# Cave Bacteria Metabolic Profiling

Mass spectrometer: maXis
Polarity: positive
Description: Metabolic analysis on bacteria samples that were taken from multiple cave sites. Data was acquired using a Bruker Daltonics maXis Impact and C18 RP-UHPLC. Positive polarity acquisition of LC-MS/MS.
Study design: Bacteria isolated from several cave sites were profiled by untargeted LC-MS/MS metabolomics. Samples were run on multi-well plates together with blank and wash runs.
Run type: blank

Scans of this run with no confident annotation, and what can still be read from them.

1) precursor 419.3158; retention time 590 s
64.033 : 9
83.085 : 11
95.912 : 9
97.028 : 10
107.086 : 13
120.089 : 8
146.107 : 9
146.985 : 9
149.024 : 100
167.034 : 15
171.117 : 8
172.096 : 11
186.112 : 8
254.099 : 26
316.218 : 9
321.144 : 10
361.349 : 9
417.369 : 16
Best ion formula, uncertain: C26H43O4+. Likely class: Benzene and substituted derivatives.
Fragment ions: 83.085 = C6H11+ | 97.028 = C5H5O2+ | 107.086 = C8H11+ | 149.024 = C8H5O3+ | 167.034 = C8H7O4+ | 171.117 = C13H15+
Possible structures for C26H42O4 [M+H]+ (probability): Diisononyl phthalate, CC(C)CCCCCCOC(=O)c1ccccc1C(=O)OCCCCCCC(C)C, p=4% | Octyl decyl phthalate, CCCCCCCCCCOC(=O)c1ccccc1C(=O)OCCCCCCCC, p=3% | bis(2-ethylheptyl) benzene-1,2-dicarboxylate, CCCCCC(CC)COC(=O)c1ccccc1C(=O)OCC(CC)CCCCC, p=3% | not listed, p=90%

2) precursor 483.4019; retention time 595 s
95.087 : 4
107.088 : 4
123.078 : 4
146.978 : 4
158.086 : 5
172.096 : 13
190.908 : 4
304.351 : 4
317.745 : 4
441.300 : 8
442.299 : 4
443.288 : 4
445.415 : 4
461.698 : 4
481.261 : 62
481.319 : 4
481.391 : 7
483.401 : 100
By mass alone: 95.087 C7H11+.

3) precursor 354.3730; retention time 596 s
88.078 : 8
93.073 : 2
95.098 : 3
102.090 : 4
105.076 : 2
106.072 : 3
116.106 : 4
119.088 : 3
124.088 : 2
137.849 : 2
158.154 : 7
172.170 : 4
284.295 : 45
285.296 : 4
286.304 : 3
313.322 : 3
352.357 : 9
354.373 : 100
Likely amylamine-C18:0, CCCCCCCCCCCCCCCCCC(=O)NCCCCC or a close isomer (C23H47NO, [M+H]+).
Fragment ions: 88.078 = C4H10NO+ | 102.090 = C5H12NO+ | 116.106 = C6H14NO+ | 158.154 = C9H20NO+ loss of C14H28 | 172.170 = C10H22NO+ loss of C13H26 | 284.295 = C18H38NO+ loss of C5H10 | 354.373 = C23H48NO+ (precursor)
Possible structures for C23H47NO [M+H]+ (probability): amylamine-C18:0, CCCCCCCCCCCCCCCCCC(=O)NCCCCC, p=14% | N-(3-methylbutyl)octadecanamide, CCCCCCCCCCCCCCCCCC(=O)NCCC(C)C, p=9% | N-undecyldodecanamide, CCCCCCCCCCCNC(=O)CCCCCCCCCCC, p=7% | not listed, p=70%

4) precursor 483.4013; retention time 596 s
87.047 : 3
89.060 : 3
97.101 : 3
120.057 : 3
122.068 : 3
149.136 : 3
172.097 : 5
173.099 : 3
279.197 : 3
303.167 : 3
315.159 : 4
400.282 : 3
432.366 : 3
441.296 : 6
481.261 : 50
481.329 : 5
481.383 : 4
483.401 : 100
By mass alone: 97.101 C7H13+, 89.060 C4H9O2+.

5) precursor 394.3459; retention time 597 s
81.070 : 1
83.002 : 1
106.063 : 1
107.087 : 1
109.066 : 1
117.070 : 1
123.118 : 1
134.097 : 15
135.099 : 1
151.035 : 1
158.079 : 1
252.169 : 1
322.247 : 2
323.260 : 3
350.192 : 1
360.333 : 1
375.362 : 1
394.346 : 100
Tentatively DODPA, CC(C)(C)CC(C)(C)c1ccc(Nc2ccc(C(C)(C)CC(C)(C)C)cc2)cc1 (C28H43N, [M+H]+). Likely class: Benzene and substituted derivatives.
Fragment ions: 81.070 = C6H9+ | 107.087 = C8H11+ | 117.070 = C9H9+ | 123.118 = C9H15+ | 134.097 = C9H12N+ | 394.346 = C28H44N+ (precursor)
Possible structures for C28H43N [M+H]+ (probability): DODPA, CC(C)(C)CC(C)(C)c1ccc(Nc2ccc(C(C)(C)CC(C)(C)C)cc2)cc1, p=52% | CCC(C)CC(C)(C)c1ccc(Nc2ccc(C(C)(C)CC(C)(C)C)cc2)cc1, p=7% | not listed, p=41%

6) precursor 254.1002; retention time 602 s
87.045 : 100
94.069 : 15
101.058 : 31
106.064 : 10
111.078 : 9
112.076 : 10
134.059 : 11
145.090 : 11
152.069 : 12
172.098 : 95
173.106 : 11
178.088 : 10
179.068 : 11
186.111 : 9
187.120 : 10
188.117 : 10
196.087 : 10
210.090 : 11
Best ion formula, uncertain: C10H17NNaO5+. A better scan would help confirm this.
Fragment ions: 87.045 = C4H7O2+ loss of C6H10NNaO3 | 101.058 = C5H9O2+ loss of C5H8NNaO3 | 111.078 = C5H12NaO+ loss of C5H5NO4 | 112.076 = C6H10NO+ loss of C4H7NaO4 | 152.069 = C6H11NNaO2+ loss of C4H6O3 | 172.098 = C8H14NO3+ loss of C2H3NaO2 | 178.088 = C10H12NO2+ loss of H5NaO3 | 179.068 = C8H12NaO3+ loss of C2H5NO2
Possible structures for C10H17NO5 [M+Na]+ (probability): 2-[acetyl(2-acetyloxyethyl)amino]ethyl acetate, CC(=O)OCCN(CCOC(C)=O)C(C)=O, p=32% | not listed, p=68%

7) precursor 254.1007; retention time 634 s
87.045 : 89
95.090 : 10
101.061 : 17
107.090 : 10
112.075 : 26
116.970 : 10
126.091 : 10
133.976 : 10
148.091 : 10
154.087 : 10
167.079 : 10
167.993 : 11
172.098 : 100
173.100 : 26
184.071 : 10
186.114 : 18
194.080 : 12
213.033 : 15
Tentatively 2-[acetyl(2-acetyloxyethyl)amino]ethyl acetate, CC(=O)OCCN(CCOC(C)=O)C(C)=O (C10H17NO5, [M+Na]+). A better scan would help confirm this.
Fragment ions: 87.045 = C4H7O2+ loss of C6H10NNaO3 | 101.061 = C5H9O2+ loss of C5H8NNaO3 | 112.075 = C6H10NO+ loss of C4H7NaO4 | 126.091 = C7H12NO+ loss of C3H5NaO4 | 154.087 = C8H12NO2+ loss of C2H5NaO3 | 172.098 = C8H14NO3+ loss of C2H3NaO2 | 186.114 = C9H16NO3+ loss of CHNaO2 | 194.080 = C8H13NNaO3+ loss of C2H4O2
Possible structures for C10H17NO5 [M+Na]+ (probability): 2-[acetyl(2-acetyloxyethyl)amino]ethyl acetate, CC(=O)OCCN(CCOC(C)=O)C(C)=O, p=54% | not listed, p=46%

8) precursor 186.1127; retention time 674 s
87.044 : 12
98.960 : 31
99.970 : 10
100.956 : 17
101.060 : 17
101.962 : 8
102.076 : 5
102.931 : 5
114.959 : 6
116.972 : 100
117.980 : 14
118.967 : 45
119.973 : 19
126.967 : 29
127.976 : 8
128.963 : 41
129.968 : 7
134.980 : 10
Reads as inorganic or metal-containing ion. A better scan would help confirm this.
